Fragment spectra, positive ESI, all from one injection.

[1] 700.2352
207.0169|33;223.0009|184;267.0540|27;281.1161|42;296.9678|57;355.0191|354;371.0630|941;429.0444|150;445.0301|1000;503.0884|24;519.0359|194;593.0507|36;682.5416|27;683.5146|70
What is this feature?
Reads as siloxane background ion. A better scan would help confirm this. (p = 0.93). Eluted at 18.1 min.

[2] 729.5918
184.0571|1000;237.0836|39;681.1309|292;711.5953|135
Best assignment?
Ion formula probably C41H82N2O6P+. A better scan would help confirm this. Much of the strong signal is not assigned to this ion. Eluted at 18.4 min.

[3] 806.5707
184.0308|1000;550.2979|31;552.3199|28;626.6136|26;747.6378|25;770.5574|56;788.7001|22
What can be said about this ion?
Likely formula C46H80NO8P ([M+H]+, ion C46H81NO8P+). A better scan would help confirm this. (p = 0.79). Eluted at 18.2 min.

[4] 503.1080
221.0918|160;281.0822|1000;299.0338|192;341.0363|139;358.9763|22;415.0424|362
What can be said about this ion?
Reads as siloxane background ion. A better scan would help confirm this. (p = 0.93). Eluted at 18.6 min.

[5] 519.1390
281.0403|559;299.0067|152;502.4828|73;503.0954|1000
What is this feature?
Reads as siloxane background ion. A better scan would help confirm this. (p = 0.93). Eluted at 18.6 min.

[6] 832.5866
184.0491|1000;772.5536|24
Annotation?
Ion formula probably C48H83NO8P+. (p = 0.63). Eluted at 18.3 min.

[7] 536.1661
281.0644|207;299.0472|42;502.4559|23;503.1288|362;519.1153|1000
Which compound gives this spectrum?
Reads as siloxane background ion. A better scan would help confirm this. (p = 0.93). Eluted at 18.5 min.

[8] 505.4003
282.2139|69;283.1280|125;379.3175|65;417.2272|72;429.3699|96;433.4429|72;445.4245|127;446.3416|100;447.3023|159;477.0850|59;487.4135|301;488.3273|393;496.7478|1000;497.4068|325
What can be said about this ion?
Ion formula probably C30H53N2O4+. A better scan would help confirm this. Much of the strong signal is not assigned to this ion. Eluted at 18.1 min.

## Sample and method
Organism: Homo sapiens
Instrument: LTQ Velos ETD
Method: lipidomics LC-MS/MS positive mode
Material: cerebrospinal fluid
Clinical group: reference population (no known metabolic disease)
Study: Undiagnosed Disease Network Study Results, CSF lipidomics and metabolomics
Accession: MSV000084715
